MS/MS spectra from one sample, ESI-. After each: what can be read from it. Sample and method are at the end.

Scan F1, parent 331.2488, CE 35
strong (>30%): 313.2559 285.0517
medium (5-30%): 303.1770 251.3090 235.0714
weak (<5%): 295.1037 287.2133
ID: Best ion formula, uncertain: C18H35O5-. Another ion of the same compound would help confirm this. Some main peaks are unassigned, so the spectrum may be mixed. Elutes at 86.7 min.

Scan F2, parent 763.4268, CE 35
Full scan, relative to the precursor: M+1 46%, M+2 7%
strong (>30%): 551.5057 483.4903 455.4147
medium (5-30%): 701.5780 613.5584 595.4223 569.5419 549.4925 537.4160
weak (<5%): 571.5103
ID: Best ion formula, uncertain: C41H63O13-. A better scan would help confirm this. Elutes at 76.5 min.

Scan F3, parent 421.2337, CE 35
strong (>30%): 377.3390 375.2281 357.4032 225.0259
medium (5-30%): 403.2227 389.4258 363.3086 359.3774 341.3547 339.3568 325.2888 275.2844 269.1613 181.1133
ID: Precursor loses CH2O2 to 375.2281. The spectrum may be mixed. Elutes at 72.6 min.

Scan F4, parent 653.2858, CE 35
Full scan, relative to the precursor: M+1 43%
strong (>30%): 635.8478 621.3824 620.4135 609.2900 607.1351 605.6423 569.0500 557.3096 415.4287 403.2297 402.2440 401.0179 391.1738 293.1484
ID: Best ion formula, uncertain: C38H41N2O8-. Some main peaks are unassigned, so the spectrum may be mixed. Elutes at 73.3 min.

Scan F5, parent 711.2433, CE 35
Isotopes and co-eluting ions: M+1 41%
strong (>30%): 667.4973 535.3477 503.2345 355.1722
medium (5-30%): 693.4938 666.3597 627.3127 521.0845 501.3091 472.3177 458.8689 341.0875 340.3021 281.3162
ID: Best ion formula, uncertain: C40H39O12-. A better scan would help confirm this. Some main peaks are unassigned, so the spectrum may be mixed. Elutes at 82.2 min.

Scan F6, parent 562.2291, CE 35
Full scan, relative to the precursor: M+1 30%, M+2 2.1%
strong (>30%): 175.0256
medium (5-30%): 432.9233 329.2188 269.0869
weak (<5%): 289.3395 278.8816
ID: Not annotated. Elutes at 76.0 min.

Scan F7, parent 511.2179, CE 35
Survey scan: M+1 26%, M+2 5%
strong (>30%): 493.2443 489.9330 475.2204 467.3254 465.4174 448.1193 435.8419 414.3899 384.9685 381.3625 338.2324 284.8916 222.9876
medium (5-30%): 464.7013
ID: Best ion formula, uncertain: C25H35O11-. Some main peaks are unassigned, so the spectrum may be mixed. Elutes at 74.8 min.

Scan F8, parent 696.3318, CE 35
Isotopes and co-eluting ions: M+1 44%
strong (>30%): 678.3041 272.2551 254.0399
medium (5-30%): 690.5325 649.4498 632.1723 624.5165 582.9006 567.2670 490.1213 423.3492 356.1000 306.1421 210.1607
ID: Unassigned. Elutes at 80.8 min.

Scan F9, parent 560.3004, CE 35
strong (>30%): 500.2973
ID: Candidate ion formulas, none certain: C27H47NO9P- (score 0.39, explains 71%). The spectrum may be mixed. Elutes at 72.9 min.

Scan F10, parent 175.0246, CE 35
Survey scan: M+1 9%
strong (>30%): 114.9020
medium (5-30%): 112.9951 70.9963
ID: Best ion formula, uncertain: C6H7O6-. A better scan would help confirm this. Some main peaks are unassigned, so the spectrum may be mixed. Elutes at 75.0 min.

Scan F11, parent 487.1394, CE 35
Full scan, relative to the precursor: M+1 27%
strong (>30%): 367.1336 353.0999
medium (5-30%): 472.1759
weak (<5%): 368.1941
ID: Candidate ion formulas, none certain: C20H27N2O10S- (score 0.27, explains 70%). Elutes at 78.1 min.

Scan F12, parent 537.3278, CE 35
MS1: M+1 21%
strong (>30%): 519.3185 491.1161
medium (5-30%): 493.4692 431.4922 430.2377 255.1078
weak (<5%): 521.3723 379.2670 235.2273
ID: Best ion formula, uncertain: C26H49O11-. Some main peaks are unassigned, so the spectrum may be mixed. Elutes at 91.5 min.

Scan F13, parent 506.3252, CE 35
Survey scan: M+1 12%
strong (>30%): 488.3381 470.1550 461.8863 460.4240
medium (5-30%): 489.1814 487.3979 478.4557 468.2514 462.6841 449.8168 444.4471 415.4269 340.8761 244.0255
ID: Best ion formula, uncertain: C25H49NO7P-. Another ion of the same compound would help confirm this. Some main peaks are unassigned, so the spectrum may be mixed. Elutes at 94.7 min.

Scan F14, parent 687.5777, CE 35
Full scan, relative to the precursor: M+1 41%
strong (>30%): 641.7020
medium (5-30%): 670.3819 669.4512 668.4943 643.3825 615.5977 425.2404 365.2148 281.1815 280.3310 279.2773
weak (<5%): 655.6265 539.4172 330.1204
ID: Best ion formula, uncertain: C40H79O8-. Some main peaks are unassigned, so the spectrum may be mixed. Elutes at 96.6 min.

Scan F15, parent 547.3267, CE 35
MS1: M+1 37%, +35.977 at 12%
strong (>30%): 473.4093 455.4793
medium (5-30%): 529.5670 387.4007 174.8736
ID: Best ion formula, uncertain: C31H47O8-. A better scan would help confirm this. Some main peaks are unassigned, so the spectrum may be mixed. Elutes at 96.7 min.

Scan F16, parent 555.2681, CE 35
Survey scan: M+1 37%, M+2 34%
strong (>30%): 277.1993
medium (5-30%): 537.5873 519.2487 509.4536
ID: Best ion formula, uncertain: C24H43O14-. A better scan would help confirm this. Elutes at 90.8 min.

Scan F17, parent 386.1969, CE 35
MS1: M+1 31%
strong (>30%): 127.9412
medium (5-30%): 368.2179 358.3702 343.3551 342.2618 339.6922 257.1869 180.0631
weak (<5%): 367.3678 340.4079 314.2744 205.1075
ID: Best ion formula, uncertain: C22H28NO5-. Some main peaks are unassigned, so the spectrum may be mixed. Elutes at 77.8 min.

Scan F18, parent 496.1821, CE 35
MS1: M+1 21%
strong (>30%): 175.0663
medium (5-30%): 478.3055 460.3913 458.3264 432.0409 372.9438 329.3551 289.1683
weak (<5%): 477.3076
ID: Unknown. Elutes at 75.5 min.

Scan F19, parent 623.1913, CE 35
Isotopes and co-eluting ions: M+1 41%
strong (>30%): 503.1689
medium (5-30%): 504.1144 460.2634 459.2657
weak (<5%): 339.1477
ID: Best ion formula, uncertain: C36H31O10-. Elutes at 84.3 min.

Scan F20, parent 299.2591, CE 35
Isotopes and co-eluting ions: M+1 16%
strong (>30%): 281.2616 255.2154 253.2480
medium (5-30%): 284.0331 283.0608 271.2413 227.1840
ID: Best ion formula, uncertain: C18H35O3-. Some main peaks are unassigned, so the spectrum may be mixed. Elutes at 98.6 min.

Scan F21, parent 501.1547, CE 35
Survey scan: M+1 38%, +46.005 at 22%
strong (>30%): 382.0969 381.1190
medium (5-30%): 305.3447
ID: Candidate ion formulas, none certain: C21H29N2O10S- (score 0.38, explains 81%). Elutes at 83.4 min.

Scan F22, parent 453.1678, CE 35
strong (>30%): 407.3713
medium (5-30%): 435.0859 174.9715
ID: Best ion formula, uncertain: C25H21N6O3-. Some main peaks are unassigned, so the spectrum may be mixed. The spectrum may be mixed. Elutes at 90.0 min.

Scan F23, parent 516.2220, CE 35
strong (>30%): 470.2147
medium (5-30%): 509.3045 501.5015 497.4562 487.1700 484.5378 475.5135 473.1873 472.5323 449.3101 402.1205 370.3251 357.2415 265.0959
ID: No confident match or formula. The spectrum may be mixed. Elutes at 99.4 min.

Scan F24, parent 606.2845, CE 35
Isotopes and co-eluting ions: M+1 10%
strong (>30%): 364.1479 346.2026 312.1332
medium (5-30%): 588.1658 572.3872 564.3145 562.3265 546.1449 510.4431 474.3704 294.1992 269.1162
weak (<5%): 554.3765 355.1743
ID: Not annotated. Elutes at 73.1 min.

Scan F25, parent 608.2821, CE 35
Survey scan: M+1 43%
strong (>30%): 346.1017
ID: Candidate ion formulas, none certain: C29H42N3O11- (score 0.09, explains 54%). Elutes at 84.1 min.

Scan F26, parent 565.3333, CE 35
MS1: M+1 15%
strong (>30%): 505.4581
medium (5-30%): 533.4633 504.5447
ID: Best ion formula, uncertain: C27H51NO9P-. The selected precursor is its M+1 isotope peak. Elutes at 85.5 min.

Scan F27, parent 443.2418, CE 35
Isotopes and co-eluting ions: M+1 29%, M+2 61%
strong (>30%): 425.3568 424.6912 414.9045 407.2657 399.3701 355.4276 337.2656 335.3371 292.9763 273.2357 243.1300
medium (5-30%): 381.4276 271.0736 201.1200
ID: Precursor loses HCl to 407.2657. Elutes at 97.1 min.

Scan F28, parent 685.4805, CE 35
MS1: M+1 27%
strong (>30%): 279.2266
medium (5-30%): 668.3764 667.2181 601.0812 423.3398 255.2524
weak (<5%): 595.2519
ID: Best ion formula, uncertain: C38H70O8P-. Elutes at 95.7 min.

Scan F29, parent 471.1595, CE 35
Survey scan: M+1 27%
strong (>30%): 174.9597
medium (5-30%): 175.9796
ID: [M-H]- of C22H30FO8P; best candidate, uncertain: Betamethasone phosphate, CC1CC2C3CCC4=CC(=O)C=CC4(C)C3(F)C(O)CC2(C)C1(O)C(=O)COP(=O)(O)O. Elutes at 76.3 min.

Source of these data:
Listed for the study as a whole: Petroselinum crispum, blank sample
MS platform: LTQ-FT (Thermo Fisher Scientific)
Run details: cultivar: Paramount; organism: Petroselinum crispum; treatment: cultivation shelf grown
Project: LC-MS analysis of parsley
